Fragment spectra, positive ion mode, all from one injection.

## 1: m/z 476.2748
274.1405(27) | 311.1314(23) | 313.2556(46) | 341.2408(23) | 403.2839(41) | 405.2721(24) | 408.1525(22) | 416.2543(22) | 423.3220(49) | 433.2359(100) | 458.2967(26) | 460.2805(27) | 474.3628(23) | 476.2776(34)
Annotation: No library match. No confident formula. Neutral losses: C2H4O2 to 416.2543. Elutes at 21.6 min.

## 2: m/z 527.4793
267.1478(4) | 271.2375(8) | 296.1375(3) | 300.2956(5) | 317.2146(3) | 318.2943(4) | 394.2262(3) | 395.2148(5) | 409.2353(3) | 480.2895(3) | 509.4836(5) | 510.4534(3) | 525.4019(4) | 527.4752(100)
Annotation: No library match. No confident formula. Neutral losses: NH3 to 510.4534. Elutes at 21.7 min.

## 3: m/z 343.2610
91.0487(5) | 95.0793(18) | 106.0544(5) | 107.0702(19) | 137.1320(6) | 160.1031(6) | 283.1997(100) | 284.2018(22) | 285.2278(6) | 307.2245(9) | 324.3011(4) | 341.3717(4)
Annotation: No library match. Formula candidates: C18H35N2O4+ 0.30. Elutes at 21.7 min.

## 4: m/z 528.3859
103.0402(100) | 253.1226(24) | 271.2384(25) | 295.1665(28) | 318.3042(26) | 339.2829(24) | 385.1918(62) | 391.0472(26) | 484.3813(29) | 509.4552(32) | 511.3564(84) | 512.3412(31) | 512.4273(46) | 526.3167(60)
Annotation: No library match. No confident formula. Neutral losses: NH3 to 511.3564. Elutes at 21.8 min.

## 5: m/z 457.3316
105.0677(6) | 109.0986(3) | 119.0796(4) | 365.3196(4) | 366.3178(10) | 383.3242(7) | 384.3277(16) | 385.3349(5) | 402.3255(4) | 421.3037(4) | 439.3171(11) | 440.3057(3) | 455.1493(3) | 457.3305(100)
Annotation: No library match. No confident formula. Neutral losses: NH3 to 440.3057, H2O to 439.3171. Elutes at 21.8 min.

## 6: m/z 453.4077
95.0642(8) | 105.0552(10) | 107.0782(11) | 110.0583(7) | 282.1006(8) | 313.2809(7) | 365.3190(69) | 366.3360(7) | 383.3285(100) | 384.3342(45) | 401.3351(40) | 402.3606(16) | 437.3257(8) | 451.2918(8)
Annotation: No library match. Formula candidates: C27H53N2O3+ 0.50. Elutes at 21.9 min.

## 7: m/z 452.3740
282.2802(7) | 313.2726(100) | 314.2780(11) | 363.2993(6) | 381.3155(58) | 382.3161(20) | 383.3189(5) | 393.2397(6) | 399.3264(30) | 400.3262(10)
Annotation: Tentative composition C27H50NO4+. Elutes at 22.1 min.
Annotated peaks: m/z 282.2802 C18H36NO+; m/z 313.2726 C19H37O3+; m/z 381.3155 C27H41O+ loss of H9NO3; m/z 399.3264 C27H43O2+ loss of 2 H2O + NH3; m/z 400.3262 C26H42NO2+ loss of CH8O2

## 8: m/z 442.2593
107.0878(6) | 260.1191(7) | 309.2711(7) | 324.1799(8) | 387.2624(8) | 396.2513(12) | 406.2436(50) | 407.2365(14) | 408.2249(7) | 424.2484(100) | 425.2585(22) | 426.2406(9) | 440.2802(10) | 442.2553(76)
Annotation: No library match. No confident formula. Neutral losses: H2O to 424.2484, CH2O2 to 396.2513. Elutes at 22.4 min.

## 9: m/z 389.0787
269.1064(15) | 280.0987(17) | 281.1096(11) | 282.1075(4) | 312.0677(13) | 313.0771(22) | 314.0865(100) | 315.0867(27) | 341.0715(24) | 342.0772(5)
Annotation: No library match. Formula candidates: C13H17N4O8S+ 0.12. Neutral losses: CH4S to 341.0715. Elutes at 22.7 min.

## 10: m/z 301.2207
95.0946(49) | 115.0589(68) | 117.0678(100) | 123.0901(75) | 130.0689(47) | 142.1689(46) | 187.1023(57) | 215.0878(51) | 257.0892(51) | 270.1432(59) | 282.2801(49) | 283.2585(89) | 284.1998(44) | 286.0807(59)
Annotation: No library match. No confident formula. Elutes at 22.8 min.

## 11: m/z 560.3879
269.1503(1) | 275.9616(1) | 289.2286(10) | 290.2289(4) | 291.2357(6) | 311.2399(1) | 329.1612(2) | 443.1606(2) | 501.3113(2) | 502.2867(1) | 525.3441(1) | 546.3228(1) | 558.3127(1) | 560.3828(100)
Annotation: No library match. No confident formula. Neutral losses: C3H9N to 501.3113. Elutes at 22.9 min.

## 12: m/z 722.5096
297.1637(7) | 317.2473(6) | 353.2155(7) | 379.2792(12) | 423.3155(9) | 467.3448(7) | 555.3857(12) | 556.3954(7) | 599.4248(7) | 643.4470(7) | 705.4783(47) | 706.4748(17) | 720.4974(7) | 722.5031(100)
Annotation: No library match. Formula candidates: C41H73NO7P+ 0.14. Neutral losses: NH3 to 705.4783. Elutes at 23.0 min.

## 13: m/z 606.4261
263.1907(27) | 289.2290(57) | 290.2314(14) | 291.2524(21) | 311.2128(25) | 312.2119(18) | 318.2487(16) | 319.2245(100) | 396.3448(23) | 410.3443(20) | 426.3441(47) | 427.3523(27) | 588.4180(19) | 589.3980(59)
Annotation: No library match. Formula candidates: C37H56N3O4+ 0.29. Neutral losses: NH3 to 589.3980, H2O to 588.4180. Elutes at 23.0 min.

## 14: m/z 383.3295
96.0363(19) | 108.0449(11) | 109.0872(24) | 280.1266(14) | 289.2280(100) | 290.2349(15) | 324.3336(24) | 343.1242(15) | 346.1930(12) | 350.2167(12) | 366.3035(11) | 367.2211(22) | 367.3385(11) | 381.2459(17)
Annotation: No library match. Formula candidates: C22H43N2O3+ 0.42. Neutral losses: NH3 to 366.3035. Elutes at 23.0 min.

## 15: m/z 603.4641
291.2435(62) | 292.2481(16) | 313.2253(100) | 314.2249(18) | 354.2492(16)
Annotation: Tentative composition C36H60N4NaO2+. Elutes at 23.2 min.
Annotated peaks: m/z 314.2249 C19H28N3O+; m/z 354.2492 C20H33N3NaO+

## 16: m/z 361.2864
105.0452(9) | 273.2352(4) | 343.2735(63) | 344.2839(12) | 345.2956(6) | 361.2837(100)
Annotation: Tentative composition C22H37N2O2+. Elutes at 23.4 min.
Annotated peaks: m/z 105.0452 C6H5N2+; m/z 273.2352 C18H29N2+ loss of C4H8O2; m/z 343.2735 C22H35N2O+ loss of H2O; m/z 361.2837 precursor

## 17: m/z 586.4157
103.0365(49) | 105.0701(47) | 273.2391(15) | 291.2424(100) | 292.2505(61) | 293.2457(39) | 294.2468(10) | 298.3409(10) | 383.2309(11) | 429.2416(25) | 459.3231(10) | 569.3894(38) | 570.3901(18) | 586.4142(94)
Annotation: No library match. No confident formula. Neutral losses: NH3 to 569.3894. Elutes at 23.4 min.

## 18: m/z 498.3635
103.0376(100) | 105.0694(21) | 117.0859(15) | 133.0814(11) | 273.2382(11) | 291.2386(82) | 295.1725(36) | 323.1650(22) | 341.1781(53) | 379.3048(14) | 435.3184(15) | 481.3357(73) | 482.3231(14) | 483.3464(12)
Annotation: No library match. No confident formula. Neutral losses: NH3 to 481.3357. By mass alone: 103.0376 C4H7O3+. Elutes at 23.5 min.

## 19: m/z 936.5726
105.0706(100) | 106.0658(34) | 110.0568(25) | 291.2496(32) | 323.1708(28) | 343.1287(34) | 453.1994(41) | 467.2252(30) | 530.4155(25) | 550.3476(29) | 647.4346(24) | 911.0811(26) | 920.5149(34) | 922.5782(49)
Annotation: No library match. No confident formula. By mass alone: 106.0658 C7H8N+. Elutes at 23.8 min.

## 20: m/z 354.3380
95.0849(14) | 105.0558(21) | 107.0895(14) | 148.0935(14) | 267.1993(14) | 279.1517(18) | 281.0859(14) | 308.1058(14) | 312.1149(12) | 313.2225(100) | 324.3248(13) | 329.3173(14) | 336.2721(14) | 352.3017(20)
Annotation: Tentative composition C22H44NO2+. This ion alone may not settle the call. Much of the strong signal is not assigned to this ion. Elutes at 24.0 min.

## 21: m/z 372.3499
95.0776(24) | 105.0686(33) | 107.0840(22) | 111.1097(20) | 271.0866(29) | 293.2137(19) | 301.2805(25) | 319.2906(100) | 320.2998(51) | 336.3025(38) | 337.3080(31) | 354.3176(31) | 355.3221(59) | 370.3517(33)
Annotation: Tentative composition C22H46NO3+. Much of the strong signal is not assigned to this ion. Elutes at 24.0 min.

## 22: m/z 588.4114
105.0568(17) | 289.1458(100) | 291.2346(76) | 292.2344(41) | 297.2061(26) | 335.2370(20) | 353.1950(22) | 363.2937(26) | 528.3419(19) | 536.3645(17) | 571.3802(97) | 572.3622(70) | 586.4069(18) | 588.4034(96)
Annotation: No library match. No confident formula. Neutral losses: NH3 to 571.3802. Elutes at 24.1 min.

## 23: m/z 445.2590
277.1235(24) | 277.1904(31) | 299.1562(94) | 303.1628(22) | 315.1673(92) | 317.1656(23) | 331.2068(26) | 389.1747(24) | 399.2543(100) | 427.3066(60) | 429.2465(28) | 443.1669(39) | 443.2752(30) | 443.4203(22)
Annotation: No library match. No confident formula. Neutral losses: CH2O2 to 399.2543. Elutes at 24.2 min.

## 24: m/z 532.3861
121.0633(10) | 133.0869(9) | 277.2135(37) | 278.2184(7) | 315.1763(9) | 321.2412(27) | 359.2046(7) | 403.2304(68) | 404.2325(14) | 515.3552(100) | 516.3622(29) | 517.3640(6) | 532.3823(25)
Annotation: [M+NH4]+ of C28H50O8; best candidate, uncertain: CC(C)(C)CC(C)(C)c1ccc(OCCOCCOCCOCCOCCOCCOCCO)cc1. Likely class: Benzene and substituted derivatives. Elutes at 24.3 min.
Candidates for C28H50O8 [M+NH4]+, with the chance of each: CC(C)(C)CC(C)(C)c1ccc(OCCOCCOCCOCCOCCOCCOCCO)cc1 63%; CCCCCC(C)(C)c1ccc(OCCOCCOCCOCCOCCOCCOCCO)cc1 3%; other 34%
Annotated peaks: m/z 121.0633 C8H9O+; m/z 277.2135 C18H29O2+; m/z 359.2046 C18H31O7+; m/z 403.2304 C20H35O8+; m/z 515.3552 C28H51O8+ loss of NH3; m/z 532.3823 precursor

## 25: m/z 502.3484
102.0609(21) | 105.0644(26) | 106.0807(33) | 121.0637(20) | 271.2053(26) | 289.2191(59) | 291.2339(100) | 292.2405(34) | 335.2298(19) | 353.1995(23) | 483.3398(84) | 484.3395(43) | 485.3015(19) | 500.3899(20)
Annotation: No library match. No confident formula. Neutral losses: H2O to 484.3395. By mass alone: 105.0644 C3H9N2O2+. Elutes at 24.3 min.

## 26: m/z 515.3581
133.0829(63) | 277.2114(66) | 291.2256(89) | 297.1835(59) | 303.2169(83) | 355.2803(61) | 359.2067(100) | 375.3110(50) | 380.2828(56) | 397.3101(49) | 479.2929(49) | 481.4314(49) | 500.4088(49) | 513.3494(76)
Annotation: Tentative composition C28H51O8+. This ion alone may not settle the call. Much of the strong signal is not assigned to this ion. Elutes at 24.4 min.

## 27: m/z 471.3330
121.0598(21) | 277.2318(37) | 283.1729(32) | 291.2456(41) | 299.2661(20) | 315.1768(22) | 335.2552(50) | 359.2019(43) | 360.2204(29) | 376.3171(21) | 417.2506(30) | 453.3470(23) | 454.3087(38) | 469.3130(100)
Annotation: Composition C26H47O7+; not identified further. This ion alone may not settle the call. Much of the strong signal is not assigned to this ion. Elutes at 24.4 min.

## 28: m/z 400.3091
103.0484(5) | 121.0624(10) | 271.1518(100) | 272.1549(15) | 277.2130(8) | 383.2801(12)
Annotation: Tentative composition C22H42NO5+. The call may need more than this one scan. Elutes at 24.5 min.
Candidates for C22H38O5 [M+NH4]+, with the chance of each: Triton X-45(n=4), CC(C)(C)CC(C)(C)c1ccc(OCCOCCOCCOCCO)cc1 32%; other 68%
Annotated peaks: m/z 271.1518 C14H23O5+; m/z 383.2801 C22H39O5+ loss of NH3

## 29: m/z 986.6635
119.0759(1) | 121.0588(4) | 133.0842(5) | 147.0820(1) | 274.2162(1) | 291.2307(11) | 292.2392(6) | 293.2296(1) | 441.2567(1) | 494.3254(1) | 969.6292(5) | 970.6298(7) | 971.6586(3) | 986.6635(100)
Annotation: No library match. No confident formula. Neutral losses: NH3 to 969.6292. Elutes at 24.8 min.

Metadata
The study covers: Salinispora, Pseudomonas stutzeri, Pseudomonas plecoglossicida, Bacillus velezensis
Mass spectrometer: micrOTOF-Q II
Preparation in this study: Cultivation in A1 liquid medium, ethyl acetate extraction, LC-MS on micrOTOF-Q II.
Sample metadata: extract: ethyl acetate; material: culture extract; medium: A1 liquid medium
Project: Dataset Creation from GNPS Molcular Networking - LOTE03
Keywords: Marine, Bacteria
Repository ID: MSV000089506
